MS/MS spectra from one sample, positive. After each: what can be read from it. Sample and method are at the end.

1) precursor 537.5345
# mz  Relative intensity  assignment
537.5345  256  C34H69N2O2+ precursor
299.3051  333  C18H39N2O+
283.2836  186
282.2803  1000  C18H36NO+
281.2951  190  C18H37N2+
137.0560  52
109.1023  54  C8H13+
Tentatively N-[2-(hexadecanoylamino)ethyl]hexadecanamide, CCCCCCCCCCCCCCCC(=O)NCCNC(=O)CCCCCCCCCCCCCCC or a related isomer (C34H68N2O2, [M+H]+). Likely class: Fatty Acyls. (p = 0.64). Observed at 8.1 min.
Possible structures for C34H68N2O2 [M+H]+ (probability): 64% N-[2-(hexadecanoylamino)ethyl]hexadecanamide, CCCCCCCCCCCCCCCC(=O)NCCNC(=O)CCCCCCCCCCCCCCC; 36% none of these

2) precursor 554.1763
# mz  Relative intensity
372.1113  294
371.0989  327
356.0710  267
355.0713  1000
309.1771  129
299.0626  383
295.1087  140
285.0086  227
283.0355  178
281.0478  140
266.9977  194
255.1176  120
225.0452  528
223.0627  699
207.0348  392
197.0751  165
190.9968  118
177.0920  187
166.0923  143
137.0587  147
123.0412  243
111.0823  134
No confident formula. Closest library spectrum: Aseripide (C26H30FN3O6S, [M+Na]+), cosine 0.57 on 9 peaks; too weak to name it. Observed at 7.1 min.

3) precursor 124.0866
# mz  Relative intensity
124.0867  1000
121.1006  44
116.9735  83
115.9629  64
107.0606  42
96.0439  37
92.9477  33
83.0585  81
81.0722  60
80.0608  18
Ion formula C6H10N3+; adduct and structure open. This scan alone may not settle the call. Observed at 7.9 min.

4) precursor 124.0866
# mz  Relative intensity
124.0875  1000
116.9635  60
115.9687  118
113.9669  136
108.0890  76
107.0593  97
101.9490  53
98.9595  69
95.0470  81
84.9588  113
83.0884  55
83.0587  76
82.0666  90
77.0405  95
Tentative composition C6H10N3+. Observed at 6.9 min.

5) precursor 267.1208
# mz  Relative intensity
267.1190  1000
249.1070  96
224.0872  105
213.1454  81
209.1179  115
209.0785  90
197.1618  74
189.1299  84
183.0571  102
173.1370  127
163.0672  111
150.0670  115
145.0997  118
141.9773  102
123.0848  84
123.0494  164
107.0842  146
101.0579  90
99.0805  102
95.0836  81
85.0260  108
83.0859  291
Tentative composition C12H20NaO5+. Observed at 7.8 min.

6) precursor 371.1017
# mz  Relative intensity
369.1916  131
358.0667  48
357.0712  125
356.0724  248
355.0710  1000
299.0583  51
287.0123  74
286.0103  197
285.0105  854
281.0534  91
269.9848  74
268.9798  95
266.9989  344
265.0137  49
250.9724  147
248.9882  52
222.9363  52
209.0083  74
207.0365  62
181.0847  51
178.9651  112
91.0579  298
Reads as siloxane background ion. (p = 0.95). Observed at 7.0 min.

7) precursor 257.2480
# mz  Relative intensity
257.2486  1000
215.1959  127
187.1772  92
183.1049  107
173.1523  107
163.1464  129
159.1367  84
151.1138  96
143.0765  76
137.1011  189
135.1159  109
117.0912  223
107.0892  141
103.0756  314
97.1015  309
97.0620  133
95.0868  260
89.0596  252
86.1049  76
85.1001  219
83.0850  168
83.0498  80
Ion formula C16H33O2+; adduct and structure open. Observed at 7.0 min.

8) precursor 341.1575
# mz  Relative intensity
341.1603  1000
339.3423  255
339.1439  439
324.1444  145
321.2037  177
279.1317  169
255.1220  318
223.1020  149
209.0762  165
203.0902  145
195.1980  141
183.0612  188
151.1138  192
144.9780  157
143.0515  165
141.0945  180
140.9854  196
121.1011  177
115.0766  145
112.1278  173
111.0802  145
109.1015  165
Fragments with one fitting formula: 121.1011 C9H13+, 115.0766 C6H11O2+, 109.1015 C8H13+. No confident formula. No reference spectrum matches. Observed at 7.7 min.

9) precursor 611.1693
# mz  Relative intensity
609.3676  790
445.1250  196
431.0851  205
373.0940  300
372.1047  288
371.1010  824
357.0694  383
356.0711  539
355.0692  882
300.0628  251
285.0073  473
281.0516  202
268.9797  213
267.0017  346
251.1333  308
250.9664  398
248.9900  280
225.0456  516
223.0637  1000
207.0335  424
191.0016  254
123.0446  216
Fragments with one fitting formula: 123.0446 C7H7O2+. No confident formula. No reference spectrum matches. Observed at 7.7 min.

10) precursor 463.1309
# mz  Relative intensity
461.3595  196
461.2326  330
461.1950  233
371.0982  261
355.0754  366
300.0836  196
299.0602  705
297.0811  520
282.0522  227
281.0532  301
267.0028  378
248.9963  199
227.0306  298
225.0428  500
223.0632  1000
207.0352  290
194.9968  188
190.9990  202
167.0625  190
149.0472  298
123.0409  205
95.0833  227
No confident formula. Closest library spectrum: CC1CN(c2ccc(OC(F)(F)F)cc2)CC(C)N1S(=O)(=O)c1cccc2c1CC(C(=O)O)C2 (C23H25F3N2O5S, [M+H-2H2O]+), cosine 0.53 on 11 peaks; too weak to name it. Observed at 7.3 min.

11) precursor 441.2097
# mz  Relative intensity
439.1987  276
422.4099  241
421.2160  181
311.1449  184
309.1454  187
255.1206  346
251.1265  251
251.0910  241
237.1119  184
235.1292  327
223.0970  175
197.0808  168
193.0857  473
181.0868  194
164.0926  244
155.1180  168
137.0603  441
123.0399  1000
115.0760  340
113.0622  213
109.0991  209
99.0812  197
Fragments with one fitting formula: 115.0760 C6H11O2+, 99.0812 C6H11O+. No confident formula. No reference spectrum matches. Observed at 7.9 min.

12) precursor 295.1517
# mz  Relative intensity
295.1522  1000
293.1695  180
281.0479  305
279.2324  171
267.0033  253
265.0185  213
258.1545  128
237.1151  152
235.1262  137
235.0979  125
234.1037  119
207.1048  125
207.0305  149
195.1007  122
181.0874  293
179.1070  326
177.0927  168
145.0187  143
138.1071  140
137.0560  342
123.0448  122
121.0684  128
No confident formula. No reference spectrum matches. Observed at 7.9 min.

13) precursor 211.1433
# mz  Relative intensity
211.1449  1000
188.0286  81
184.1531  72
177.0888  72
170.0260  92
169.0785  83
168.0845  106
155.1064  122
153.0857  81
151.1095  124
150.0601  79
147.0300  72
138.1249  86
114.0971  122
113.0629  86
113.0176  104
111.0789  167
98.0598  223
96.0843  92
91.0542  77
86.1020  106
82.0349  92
Tentative composition C11H19N2O2+. This scan alone may not settle the call. Observed at 7.8 min.

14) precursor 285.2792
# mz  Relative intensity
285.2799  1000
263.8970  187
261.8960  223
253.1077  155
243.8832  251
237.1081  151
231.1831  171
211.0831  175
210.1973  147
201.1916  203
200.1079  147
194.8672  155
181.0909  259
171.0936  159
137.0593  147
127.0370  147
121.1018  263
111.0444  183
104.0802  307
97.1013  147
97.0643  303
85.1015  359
Tentative composition C18H37O2+. Much of the strong signal is not assigned to this ion. Observed at 7.7 min.

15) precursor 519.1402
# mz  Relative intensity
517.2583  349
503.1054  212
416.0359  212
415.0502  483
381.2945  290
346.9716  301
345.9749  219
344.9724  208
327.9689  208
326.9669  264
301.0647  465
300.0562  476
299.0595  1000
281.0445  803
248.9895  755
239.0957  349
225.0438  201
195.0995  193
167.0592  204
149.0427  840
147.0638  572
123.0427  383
Reads as siloxane background ion. This scan alone may not settle the call. (p = 0.93). Observed at 7.1 min.

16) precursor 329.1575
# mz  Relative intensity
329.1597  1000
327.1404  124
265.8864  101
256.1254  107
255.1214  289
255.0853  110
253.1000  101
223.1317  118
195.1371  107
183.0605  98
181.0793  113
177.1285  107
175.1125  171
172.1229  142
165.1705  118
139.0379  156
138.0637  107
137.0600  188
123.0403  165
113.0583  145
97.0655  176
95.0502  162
Tentative composition C14H26NaO7+. This ion alone may not settle the call. Observed at 7.5 min.

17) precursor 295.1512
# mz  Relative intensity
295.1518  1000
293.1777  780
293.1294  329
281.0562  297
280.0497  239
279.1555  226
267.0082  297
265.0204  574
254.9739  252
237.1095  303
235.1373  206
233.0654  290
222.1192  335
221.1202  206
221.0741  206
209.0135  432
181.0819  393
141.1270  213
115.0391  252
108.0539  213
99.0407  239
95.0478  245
Fragments with one fitting formula: 115.0391 C5H7O3+. No confident formula. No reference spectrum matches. Observed at 7.5 min.

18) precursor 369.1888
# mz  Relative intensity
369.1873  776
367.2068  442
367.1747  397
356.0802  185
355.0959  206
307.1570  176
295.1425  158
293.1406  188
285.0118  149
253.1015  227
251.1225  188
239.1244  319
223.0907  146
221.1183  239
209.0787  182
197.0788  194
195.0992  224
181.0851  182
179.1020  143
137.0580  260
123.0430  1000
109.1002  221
No confident formula. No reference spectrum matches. Observed at 7.8 min.

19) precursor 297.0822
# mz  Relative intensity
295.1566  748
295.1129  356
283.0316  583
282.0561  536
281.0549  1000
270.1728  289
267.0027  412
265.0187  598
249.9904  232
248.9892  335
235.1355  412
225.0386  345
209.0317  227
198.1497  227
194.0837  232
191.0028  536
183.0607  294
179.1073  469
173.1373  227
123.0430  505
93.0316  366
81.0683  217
Tentative composition C12H13F3N2NaO2+. This scan alone may not settle the call. Much of the strong signal is not assigned to this ion. Observed at 6.8 min.

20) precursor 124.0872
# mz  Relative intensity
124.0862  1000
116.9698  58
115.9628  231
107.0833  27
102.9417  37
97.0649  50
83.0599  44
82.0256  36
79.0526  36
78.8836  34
Ion formula C6H10N3+; adduct and structure open. This scan alone may not settle the call. Observed at 7.4 min.

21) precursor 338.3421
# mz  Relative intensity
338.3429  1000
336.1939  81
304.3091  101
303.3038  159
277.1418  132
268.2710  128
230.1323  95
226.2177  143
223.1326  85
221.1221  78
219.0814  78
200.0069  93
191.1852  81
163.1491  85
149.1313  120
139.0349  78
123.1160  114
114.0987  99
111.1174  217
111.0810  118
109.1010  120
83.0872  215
Tentative composition C22H44NO+. Observed at 7.9 min.

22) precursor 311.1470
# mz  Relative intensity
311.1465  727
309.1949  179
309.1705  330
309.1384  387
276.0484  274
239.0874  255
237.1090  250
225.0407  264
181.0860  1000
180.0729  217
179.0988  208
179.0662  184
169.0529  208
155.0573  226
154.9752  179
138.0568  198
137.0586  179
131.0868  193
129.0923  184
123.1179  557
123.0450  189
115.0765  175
Tentative composition C14H24NaO6+. This scan alone may not settle the call. Observed at 7.6 min.

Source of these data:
Organism: Eggerthella lenta
Instrument: maXis
Preparation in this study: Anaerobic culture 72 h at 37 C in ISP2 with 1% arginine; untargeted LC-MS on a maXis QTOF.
This injection: setting: anaerobic, 37 C; method: maXis; medium: ISP2 with 1% arginine; strain: RC46F; time: 72 h
Study: UCSF E lenta cultures of 30 isolates
Tags: culture
